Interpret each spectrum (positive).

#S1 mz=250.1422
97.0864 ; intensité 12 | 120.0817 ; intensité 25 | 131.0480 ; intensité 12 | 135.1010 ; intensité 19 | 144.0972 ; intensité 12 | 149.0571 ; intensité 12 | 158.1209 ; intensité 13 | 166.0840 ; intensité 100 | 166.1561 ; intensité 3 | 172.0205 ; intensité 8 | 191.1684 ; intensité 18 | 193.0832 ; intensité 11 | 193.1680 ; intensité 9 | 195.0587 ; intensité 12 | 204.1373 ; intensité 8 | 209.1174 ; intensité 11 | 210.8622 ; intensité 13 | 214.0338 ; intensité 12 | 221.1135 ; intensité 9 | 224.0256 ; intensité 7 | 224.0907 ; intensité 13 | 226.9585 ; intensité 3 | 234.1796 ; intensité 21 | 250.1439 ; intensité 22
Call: Ion formula probably C14H20NO3+. Some main peaks are unassigned, so the spectrum may be mixed. Eluted at 3.9 min.

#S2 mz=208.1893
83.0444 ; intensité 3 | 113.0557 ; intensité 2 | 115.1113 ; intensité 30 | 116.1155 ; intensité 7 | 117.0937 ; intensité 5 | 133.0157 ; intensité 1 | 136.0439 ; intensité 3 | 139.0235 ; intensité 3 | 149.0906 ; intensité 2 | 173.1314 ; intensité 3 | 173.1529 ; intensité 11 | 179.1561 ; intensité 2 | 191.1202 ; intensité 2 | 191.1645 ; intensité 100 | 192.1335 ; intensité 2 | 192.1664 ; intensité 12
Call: Ion formula probably C10H26NO3+. This ion alone may not settle the call. (p = 0.90). Eluted at 4.0 min.
Assigned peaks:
- 115.1113 C7H15O+
- 173.1529 C10H21O2+
- 191.1645 C10H23O3+

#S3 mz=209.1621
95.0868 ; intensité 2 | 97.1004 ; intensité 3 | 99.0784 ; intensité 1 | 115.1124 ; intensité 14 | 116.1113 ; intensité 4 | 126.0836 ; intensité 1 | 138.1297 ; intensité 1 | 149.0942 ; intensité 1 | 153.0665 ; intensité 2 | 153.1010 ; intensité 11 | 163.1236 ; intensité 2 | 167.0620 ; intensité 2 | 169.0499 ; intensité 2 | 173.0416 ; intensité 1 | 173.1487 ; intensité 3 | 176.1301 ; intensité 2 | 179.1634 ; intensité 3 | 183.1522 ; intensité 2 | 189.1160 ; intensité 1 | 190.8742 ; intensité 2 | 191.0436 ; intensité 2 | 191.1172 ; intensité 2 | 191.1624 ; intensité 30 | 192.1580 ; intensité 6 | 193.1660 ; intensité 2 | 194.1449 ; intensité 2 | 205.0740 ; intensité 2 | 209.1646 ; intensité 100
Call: The ion is C12H21N2O+. A better scan would help confirm this. Eluted at 4.0 min.

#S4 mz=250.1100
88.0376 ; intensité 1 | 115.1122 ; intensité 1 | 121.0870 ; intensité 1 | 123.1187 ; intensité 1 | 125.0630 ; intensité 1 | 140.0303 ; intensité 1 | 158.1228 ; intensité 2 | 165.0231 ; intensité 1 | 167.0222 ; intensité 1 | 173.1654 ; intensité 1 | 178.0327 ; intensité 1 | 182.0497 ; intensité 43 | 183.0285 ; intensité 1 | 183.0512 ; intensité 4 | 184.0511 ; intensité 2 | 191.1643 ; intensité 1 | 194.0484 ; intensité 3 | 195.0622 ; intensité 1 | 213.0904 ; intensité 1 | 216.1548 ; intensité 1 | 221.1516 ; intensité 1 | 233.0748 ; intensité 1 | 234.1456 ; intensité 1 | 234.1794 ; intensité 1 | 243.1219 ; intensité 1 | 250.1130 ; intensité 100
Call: Formula candidates: C10H20NO4S+ 0.10. Losses from the precursor: C5H8 to 182.0497. Eluted at 4.1 min.

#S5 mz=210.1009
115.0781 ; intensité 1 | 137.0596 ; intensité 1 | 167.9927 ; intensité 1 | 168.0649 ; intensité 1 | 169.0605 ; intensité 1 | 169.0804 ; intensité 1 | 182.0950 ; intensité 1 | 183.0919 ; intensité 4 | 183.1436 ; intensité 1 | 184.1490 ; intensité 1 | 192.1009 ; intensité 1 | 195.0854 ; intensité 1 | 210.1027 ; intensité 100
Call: C13H12N3+; most likely C13H11N3 as [M+H]+. No structure assigned. Eluted at 4.2 min.

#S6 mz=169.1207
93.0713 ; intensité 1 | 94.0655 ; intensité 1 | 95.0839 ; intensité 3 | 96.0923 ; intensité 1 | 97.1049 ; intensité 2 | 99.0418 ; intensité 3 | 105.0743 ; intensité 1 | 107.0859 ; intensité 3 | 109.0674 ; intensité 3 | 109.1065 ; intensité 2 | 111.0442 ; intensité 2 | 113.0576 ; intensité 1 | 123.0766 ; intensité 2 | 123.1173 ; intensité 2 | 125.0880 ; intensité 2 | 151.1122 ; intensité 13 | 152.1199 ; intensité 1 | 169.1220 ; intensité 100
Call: C10H17O2+; most likely C10H16O2 as [M+H]+. No structure assigned. A better scan would help confirm this. (p = 0.91). Eluted at 4.3 min.
Possible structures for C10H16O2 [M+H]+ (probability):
- 2-hydroxy-3-(2-methylbutyl)cyclopent-2-en-1-one, CCC(C)CC1=C(O)C(=O)CC1: 0.06
- 6-ethyl-2-propan-2-yl-2,3-dihydropyran-4-one, CCC1=CC(=O)CC(C(C)C)O1: 0.04
- other: 0.90
Assigned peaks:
- 93.0713 C7H9+
- 107.0859 C8H11+
- 111.0442 C6H7O2+
- 123.1173 C9H15+
- 151.1122 C10H15O+
- 169.1220 C10H17O2+ precursor

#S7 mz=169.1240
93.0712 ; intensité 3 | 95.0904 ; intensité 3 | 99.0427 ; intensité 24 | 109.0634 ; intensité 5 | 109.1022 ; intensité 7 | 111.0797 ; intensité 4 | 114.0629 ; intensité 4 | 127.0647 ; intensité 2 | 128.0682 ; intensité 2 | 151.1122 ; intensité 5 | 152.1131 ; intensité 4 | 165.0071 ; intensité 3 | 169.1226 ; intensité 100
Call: Low-mass fragments fit 109.1022 C8H13+, 93.0712 C7H9+. Eluted at 4.3 min.

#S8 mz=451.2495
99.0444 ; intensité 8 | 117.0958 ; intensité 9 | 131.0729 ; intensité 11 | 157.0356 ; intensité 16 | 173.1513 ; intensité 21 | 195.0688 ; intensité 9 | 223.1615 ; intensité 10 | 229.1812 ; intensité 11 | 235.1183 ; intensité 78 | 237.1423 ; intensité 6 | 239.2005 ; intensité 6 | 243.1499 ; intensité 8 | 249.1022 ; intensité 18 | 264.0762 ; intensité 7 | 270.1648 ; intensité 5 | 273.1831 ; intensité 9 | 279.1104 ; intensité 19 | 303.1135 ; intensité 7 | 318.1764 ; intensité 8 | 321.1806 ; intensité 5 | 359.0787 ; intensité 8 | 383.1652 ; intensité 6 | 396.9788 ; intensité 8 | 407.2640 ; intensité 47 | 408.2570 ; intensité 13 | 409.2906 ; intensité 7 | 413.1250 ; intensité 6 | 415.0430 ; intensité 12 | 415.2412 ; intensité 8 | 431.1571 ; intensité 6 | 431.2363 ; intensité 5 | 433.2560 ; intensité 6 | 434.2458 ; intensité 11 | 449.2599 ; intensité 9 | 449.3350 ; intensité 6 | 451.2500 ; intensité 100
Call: Ion formula probably C21H39O10+. This ion alone may not settle the call. (p = 0.51). Eluted at 4.3 min.
Assigned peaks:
- 99.0444 C5H7O2+
- 157.0356 C3H9O7+
- 229.1812 C13H25O3+
- 235.1183 C10H19O6+
- 239.2005 C15H27O2+
- 273.1831 C18H25O2+
- 279.1104 C11H19O8+
- 407.2640 C20H39O8+
- 451.2500 C21H39O10+ precursor

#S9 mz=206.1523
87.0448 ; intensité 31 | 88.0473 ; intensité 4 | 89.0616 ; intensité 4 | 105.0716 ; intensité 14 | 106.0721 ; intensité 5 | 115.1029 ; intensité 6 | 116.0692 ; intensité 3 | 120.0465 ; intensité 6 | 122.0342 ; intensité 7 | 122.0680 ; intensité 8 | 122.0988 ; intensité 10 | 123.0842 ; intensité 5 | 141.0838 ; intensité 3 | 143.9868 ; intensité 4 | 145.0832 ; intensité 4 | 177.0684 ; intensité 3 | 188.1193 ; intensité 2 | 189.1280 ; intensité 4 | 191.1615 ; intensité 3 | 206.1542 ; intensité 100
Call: Losses from the precursor: NH3 to 189.1280. Low-mass fragments fit 89.0616 C4H9O2+, 87.0448 C4H7O2+. Eluted at 4.3 min.

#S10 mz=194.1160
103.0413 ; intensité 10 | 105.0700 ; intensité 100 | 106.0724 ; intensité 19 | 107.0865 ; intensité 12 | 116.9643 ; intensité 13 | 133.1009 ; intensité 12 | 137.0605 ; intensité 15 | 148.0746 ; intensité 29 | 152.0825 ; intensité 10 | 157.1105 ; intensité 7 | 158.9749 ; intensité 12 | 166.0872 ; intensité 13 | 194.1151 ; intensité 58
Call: Formula candidates: C11H16NO2+ 0.76. Top candidate: [M+H]+ of C11H15NO2. If C11H16NO2+: peaks explained: 166.0872 C9H12NO2+, 148.0746 C9H10NO+, 137.0605 C8H9O2+, 133.1009 C10H13+, 107.0865 C8H11+, 105.0700 C8H9+. Losses from the precursor: C2H4 to 166.0872, C2H6O to 148.0746. Eluted at 4.4 min.

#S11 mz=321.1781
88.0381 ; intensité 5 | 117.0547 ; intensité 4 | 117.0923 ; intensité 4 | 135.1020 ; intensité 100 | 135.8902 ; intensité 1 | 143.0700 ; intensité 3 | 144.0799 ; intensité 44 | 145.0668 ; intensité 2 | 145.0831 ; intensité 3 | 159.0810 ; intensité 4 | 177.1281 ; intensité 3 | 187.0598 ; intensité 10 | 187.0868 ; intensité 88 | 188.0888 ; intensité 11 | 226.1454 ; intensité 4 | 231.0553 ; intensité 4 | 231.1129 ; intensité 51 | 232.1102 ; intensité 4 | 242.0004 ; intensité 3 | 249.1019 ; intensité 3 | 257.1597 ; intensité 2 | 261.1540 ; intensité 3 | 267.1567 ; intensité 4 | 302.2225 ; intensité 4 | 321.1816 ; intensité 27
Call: Formula candidates: C17H25N2O4+ 0.48. Low-mass fragments fit 135.1020 C6H15O3+. Eluted at 4.4 min.

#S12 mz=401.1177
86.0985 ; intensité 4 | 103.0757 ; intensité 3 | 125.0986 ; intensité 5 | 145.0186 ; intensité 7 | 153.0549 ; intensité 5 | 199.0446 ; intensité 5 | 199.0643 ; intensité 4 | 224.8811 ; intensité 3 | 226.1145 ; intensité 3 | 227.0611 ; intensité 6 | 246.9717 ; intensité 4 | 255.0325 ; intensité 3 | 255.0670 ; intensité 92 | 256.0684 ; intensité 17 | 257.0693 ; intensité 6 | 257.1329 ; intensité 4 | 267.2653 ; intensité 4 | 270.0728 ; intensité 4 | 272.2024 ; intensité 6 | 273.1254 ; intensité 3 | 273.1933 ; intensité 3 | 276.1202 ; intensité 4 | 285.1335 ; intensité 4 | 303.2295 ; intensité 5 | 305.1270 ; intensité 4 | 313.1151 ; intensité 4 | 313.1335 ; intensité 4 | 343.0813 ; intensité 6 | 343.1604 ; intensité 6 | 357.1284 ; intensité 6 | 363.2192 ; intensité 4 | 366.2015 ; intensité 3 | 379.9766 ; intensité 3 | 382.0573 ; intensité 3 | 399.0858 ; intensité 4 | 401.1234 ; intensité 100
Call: Ion formula probably C19H22NaO8+. (p = 0.58). Eluted at 4.4 min.
Assigned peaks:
- 153.0549 C8H9O3+
- 199.0446 C5H11O8+
- 255.0670 C15H11O4+
- 357.1284 C18H22NaO6+
- 401.1234 C19H22NaO8+ precursor

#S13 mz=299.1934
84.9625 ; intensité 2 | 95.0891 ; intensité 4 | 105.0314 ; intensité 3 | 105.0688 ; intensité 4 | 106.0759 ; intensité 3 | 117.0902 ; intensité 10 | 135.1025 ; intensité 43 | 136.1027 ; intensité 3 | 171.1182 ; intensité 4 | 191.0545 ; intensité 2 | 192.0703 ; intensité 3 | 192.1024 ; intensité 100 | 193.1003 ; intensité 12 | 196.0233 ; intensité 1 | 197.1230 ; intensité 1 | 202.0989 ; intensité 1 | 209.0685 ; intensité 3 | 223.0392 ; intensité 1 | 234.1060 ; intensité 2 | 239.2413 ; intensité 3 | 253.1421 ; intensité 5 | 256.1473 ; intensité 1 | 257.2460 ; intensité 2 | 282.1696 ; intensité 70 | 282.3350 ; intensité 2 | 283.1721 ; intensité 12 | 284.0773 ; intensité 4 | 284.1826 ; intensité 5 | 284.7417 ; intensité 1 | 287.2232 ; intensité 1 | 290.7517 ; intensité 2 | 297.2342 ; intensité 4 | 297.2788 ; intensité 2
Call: Formula candidates: C15H27N2O4+ 0.86. If C15H27N2O4+: fragment formulas: 282.1696 C15H24NO4+, 253.1421 C14H21O4+, 171.1182 C13H15+, 135.1025 C6H15O3+, 117.0902 C6H13O2+, 105.0688 C8H9+. Losses from the precursor: NH3 to 282.1696. Eluted at 4.4 min.

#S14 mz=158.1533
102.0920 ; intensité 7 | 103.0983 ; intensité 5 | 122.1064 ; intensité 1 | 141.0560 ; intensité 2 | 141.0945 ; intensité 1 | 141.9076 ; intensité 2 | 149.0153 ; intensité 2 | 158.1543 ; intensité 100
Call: C9H20NO+; most likely C9H19NO as [M+H]+. No structure assigned. (p = 0.84). Eluted at 4.4 min.
Assigned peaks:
- 102.0920 C5H12NO+
- 158.1543 C9H20NO+ precursor

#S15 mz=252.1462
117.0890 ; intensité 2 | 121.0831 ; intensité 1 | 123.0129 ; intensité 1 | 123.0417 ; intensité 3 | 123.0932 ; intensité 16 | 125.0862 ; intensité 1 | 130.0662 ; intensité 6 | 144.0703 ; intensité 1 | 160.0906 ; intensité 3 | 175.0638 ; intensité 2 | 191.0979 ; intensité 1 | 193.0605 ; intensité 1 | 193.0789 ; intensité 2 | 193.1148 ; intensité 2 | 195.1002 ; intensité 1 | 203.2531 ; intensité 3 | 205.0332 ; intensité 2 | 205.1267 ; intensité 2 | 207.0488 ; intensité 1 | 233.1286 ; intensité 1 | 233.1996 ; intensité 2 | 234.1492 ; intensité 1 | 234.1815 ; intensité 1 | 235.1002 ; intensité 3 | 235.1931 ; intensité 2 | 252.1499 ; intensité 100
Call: Low-mass fragments fit 130.0662 C9H8N+, 123.0932 C7H11N2+. Eluted at 4.5 min.

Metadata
Source: Staphylococcus aureus
Acquired on: maXis
Preparation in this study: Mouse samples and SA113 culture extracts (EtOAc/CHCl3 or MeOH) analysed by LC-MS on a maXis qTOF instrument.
Extract: ethyl acetate/chloroform
Strain: SA113
Dataset: Staphylococcus aureus SA113 - Mice atopic dermatitis experiments
